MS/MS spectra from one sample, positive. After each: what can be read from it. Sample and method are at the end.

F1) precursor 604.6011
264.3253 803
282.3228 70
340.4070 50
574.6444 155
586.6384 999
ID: The ion is C40H78NO2+. This scan alone may not settle the call. Some main peaks are unassigned, so the spectrum may be mixed. Retention time: 24.5 min.

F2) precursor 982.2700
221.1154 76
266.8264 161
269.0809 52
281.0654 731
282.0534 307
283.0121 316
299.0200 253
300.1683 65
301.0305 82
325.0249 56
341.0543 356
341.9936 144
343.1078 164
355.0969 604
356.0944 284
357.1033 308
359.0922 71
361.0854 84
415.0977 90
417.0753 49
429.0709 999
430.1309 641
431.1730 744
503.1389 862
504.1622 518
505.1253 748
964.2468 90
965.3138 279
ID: Likely siloxane background ion. This scan alone may not settle the call. Estimated probability 0.93. Retention time: 24.7 min.

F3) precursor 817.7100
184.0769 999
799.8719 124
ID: Best ion formula, uncertain: C47H98N2O6P+. This scan alone may not settle the call. Retention time: 24.6 min.

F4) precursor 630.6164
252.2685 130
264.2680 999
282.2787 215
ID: A weak lead: Cer 42:2;O2, C42H81NO3, [M+H-H2O]+. Estimated probability 0.67. Retention time: 24.5 min.
Peaks:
252.2685 = C17H34N+
264.2680 = C18H34N+
282.2787 = C18H36NO+

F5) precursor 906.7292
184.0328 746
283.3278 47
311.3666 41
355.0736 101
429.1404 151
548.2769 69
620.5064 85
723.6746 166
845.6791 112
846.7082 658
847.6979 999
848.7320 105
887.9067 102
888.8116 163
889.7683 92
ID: Best ion formula, uncertain: C54H101NO7P+. This scan alone may not settle the call. Retention time: 24.8 min.

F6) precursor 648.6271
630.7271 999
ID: Best ion formula, uncertain: C42H82NO3+. Another ion of the same compound would help confirm this. Some main peaks are unassigned, so the spectrum may be mixed. Retention time: 24.5 min.

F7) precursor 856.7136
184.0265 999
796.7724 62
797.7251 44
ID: The ion is C50H99NO7P+. This scan alone may not settle the call. Some main peaks are unassigned, so the spectrum may be mixed. Retention time: 24.8 min.

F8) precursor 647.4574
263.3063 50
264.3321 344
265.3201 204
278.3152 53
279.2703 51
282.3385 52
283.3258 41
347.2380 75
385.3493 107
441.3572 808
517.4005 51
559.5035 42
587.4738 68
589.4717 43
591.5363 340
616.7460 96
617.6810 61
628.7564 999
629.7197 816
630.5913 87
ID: Best ion formula, uncertain: C42H64O3P+. This scan alone may not settle the call. Retention time: 24.9 min.

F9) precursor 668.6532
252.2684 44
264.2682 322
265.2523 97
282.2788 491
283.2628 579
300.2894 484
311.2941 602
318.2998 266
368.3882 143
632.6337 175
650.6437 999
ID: Likely the lipid Cer 42:0;O3 (C42H85NO4, [M+H]+). Estimated probability 0.75. Retention time: 24.9 min.
Peaks:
252.2684 = C17H34N+
264.2682 = C18H34N+
265.2523 = C18H33O+
282.2788 = C18H36NO+
283.2628 = C18H35O2+
300.2894 = C18H38NO2+
311.2941 = C20H39O2+
318.2998 = C18H40NO3+
368.3882 = C24H50NO+
632.6337 = C42H82NO2+ loss of 2 H2O
650.6437 = C42H84NO3+ loss of H2O

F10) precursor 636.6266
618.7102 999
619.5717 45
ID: The ion is C41H82NO3+. This scan alone may not settle the call. Some main peaks are unassigned, so the spectrum may be mixed. Retention time: 24.9 min.

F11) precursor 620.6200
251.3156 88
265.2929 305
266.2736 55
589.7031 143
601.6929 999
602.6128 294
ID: Likely inorganic or metal-containing ion. This scan alone may not settle the call. Estimated probability 0.78. Retention time: 25.0 min.

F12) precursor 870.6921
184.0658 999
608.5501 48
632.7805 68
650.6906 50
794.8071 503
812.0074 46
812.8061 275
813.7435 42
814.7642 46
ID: Best ion formula, uncertain: C50H97NO8P+. Retention time: 24.4 min.

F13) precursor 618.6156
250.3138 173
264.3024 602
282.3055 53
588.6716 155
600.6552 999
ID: The ion is C41H80NO2+. This scan alone may not settle the call. Some main peaks are unassigned, so the spectrum may be mixed. Retention time: 25.0 min.

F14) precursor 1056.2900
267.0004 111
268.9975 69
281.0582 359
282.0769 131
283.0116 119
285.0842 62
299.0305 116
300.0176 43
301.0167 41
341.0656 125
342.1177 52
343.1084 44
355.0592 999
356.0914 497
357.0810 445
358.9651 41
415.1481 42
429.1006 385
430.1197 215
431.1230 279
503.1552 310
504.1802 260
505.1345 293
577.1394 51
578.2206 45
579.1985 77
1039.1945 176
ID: Likely siloxane background ion. This scan alone may not settle the call. Estimated probability 0.93. Retention time: 25.1 min.

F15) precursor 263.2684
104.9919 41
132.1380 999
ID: Best ion formula, uncertain: C14H35N2O2+. Estimated probability 0.74. Retention time: 24.8 min.
Peaks:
132.1380 = C7H18NO+ loss of C7H17NO

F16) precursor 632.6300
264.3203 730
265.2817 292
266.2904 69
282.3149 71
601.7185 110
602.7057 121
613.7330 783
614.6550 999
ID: The ion is C42H82NO2+. This scan alone may not settle the call. Some main peaks are unassigned, so the spectrum may be mixed. Retention time: 24.5 min.

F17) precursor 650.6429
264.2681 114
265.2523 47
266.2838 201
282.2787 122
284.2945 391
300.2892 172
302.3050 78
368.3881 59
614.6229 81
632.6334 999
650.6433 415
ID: A weak lead: Cer 42:1;O2, C42H83NO3, [M+H]+. Estimated probability 0.66. Retention time: 24.8 min.
Peaks:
264.2681 = C18H34N+
265.2523 = C18H33O+
266.2838 = C18H36N+
282.2787 = C18H36NO+
284.2945 = C18H38NO+
300.2892 = C18H38NO2+
302.3050 = C18H40NO2+
368.3881 = C24H50NO+
614.6229 = C42H80NO+ loss of 2 H2O
632.6334 = C42H82NO2+ loss of H2O
650.6433 = precursor

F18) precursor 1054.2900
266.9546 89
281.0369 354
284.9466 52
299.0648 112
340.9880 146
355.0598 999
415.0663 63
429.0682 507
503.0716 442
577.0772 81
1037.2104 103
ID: Likely siloxane background ion. This scan alone may not settle the call. Estimated probability 0.93. Retention time: 25.1 min.

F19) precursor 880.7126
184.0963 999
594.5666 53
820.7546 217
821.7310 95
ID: A weak lead: PC O-44:4, C52H98NO7P, [M+H]+. This scan alone may not settle the call. Estimated probability 0.68. Retention time: 24.9 min.
Peaks:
184.0963 = C9H14NO3+

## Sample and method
Sample origin: Homo sapiens
Mass spectrometer: LTQ Velos ETD
This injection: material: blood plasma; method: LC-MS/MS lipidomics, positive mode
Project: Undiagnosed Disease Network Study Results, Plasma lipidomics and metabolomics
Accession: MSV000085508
